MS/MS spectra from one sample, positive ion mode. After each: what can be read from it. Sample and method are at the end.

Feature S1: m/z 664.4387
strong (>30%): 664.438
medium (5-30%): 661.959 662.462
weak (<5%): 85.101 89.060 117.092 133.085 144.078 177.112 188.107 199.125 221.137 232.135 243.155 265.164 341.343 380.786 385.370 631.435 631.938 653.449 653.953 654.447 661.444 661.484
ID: By mass alone: 89.060 C4H9O2+, 85.101 C6H13+. Often a marker: 89.060 (polyethylene glycol unit); isomers are possible. Formula: undetermined. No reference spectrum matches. tR 480 s.

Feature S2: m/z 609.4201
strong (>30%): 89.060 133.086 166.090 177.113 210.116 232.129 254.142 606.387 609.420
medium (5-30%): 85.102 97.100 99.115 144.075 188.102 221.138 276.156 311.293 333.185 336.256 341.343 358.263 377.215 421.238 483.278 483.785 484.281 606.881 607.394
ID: By mass alone: 133.086 C6H13O3+, 97.100 C7H13+, 89.060 C4H9O2+. Often a marker: 133.086 (polyethylene glycol unit), 89.060 (polyethylene glycol unit); isomers are possible. Formula: undetermined. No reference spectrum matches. tR 481 s.

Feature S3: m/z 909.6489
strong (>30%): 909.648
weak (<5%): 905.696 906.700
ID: Best ion formula, uncertain: C46H94NaO15+. Another ion of the same compound would help confirm this. tR 487 s.

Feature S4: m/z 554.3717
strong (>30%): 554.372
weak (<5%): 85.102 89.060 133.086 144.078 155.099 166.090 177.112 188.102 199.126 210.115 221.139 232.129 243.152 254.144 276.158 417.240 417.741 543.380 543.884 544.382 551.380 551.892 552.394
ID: By mass alone: 133.086 C6H13O3+, 89.060 C4H9O2+. Often a marker: 133.086 (polyethylene glycol unit), 89.060 (polyethylene glycol unit); isomers are possible. Formula: undetermined. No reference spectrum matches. tR 484 s.

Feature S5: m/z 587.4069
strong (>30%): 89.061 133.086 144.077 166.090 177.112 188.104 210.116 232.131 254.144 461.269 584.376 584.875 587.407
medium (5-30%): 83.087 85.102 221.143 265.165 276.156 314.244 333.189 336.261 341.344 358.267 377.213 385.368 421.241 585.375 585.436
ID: By mass alone: 133.086 C6H13O3+, 85.102 C6H13+. Often a marker: 133.086 (polyethylene glycol unit); isomers are possible. Formula: undetermined. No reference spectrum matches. tR 481 s.

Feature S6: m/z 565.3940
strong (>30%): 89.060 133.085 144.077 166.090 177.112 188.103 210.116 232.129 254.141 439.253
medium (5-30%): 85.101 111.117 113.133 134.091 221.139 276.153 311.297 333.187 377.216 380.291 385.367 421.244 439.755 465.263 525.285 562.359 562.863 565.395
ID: By mass alone: 113.133 C8H17+, 111.117 C8H15+, 85.101 C6H13+. Formula: undetermined. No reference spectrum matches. tR 482 s.

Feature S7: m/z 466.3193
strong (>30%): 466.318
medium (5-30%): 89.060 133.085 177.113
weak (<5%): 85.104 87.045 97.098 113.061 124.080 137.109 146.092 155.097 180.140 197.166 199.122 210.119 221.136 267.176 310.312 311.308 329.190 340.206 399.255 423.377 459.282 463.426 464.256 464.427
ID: By mass alone: 146.092 C5H12N3O2+, 89.060 C4H9O2+. Often a marker: 89.060 (polyethylene glycol unit); isomers are possible. Formula: undetermined. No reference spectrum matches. tR 489 s.

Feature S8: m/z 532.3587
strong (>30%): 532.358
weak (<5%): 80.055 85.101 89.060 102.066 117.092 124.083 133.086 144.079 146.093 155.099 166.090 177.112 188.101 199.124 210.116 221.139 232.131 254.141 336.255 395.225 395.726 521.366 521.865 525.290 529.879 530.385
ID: By mass alone: 133.086 C6H13O3+, 89.060 C4H9O2+, 85.101 C6H13+. Often a marker: 133.086 (polyethylene glycol unit), 89.060 (polyethylene glycol unit); isomers are possible. Formula: undetermined. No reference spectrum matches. tR 486 s.

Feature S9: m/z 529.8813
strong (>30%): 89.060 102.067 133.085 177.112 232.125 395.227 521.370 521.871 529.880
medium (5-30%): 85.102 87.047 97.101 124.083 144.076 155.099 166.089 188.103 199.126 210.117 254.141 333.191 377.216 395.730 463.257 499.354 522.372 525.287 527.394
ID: By mass alone: 144.076 C5H10N3O2+, 97.101 C7H13+, 89.060 C4H9O2+. Often a marker: 89.060 (polyethylene glycol unit); isomers are possible. Formula: undetermined. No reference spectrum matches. tR 485 s.

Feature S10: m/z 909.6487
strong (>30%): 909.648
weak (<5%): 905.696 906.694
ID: Best ion formula, uncertain: C46H94NaO15+. Another ion of the same compound would help confirm this. tR 488 s.

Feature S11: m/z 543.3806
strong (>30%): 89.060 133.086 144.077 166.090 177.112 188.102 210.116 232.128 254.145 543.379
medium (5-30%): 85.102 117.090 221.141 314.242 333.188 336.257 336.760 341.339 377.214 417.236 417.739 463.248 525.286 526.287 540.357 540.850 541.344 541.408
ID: By mass alone: 133.086 C6H13O3+, 89.060 C4H9O2+. Often a marker: 133.086 (polyethylene glycol unit), 89.060 (polyethylene glycol unit); isomers are possible. Formula: undetermined. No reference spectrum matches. tR 484 s.

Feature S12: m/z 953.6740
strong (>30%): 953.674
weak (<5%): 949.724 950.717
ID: Best ion formula, uncertain: C48H98NaO16+. Another ion of the same compound would help confirm this. tR 487 s.

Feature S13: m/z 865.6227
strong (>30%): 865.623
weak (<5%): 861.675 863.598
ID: Best ion formula, uncertain: C44H90NaO14+. Another ion of the same compound would help confirm this. tR 488 s.

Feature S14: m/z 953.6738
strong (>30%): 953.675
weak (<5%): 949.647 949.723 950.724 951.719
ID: Ion formula C48H98NaO16+; adduct and structure open. Another ion of the same compound would help confirm this. tR 488 s.

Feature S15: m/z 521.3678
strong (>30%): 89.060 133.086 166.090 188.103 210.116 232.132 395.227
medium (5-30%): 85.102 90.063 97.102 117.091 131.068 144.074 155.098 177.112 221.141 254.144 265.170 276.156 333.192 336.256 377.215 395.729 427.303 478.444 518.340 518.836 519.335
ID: By mass alone: 133.086 C6H13O3+, 117.091 C6H13O2+, 89.060 C4H9O2+, 85.102 C6H13+. Often a marker: 133.086 (polyethylene glycol unit), 89.060 (polyethylene glycol unit); isomers are possible. Formula: undetermined. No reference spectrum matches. tR 485 s.

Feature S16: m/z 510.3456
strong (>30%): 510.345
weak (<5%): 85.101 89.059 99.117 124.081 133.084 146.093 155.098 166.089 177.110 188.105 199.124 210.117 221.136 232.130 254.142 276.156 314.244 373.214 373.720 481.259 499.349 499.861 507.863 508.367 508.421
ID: Best ion formula, uncertain: C25H54NO5P2+. A better scan would help confirm this. tR 487 s.

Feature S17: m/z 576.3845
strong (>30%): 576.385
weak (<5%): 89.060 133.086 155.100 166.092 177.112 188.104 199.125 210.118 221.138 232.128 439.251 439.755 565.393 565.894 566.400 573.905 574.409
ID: By mass alone: 133.086 C6H13O3+, 89.060 C4H9O2+. Often a marker: 133.086 (polyethylene glycol unit), 89.060 (polyethylene glycol unit); isomers are possible. Formula: undetermined. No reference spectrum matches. tR 484 s.

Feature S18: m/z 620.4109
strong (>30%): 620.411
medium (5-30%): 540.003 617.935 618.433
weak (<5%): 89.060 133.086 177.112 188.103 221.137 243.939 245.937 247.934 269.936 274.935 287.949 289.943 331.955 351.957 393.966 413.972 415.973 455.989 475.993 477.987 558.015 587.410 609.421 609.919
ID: By mass alone: 133.086 C6H13O3+, 89.060 C4H9O2+. Often a marker: 133.086 (polyethylene glycol unit), 89.060 (polyethylene glycol unit); isomers are possible. Formula: undetermined. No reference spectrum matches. tR 482 s.

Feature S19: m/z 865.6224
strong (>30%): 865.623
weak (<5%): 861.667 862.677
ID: Best ion formula, uncertain: C44H90NaO14+. Another ion of the same compound would help confirm this. tR 489 s.
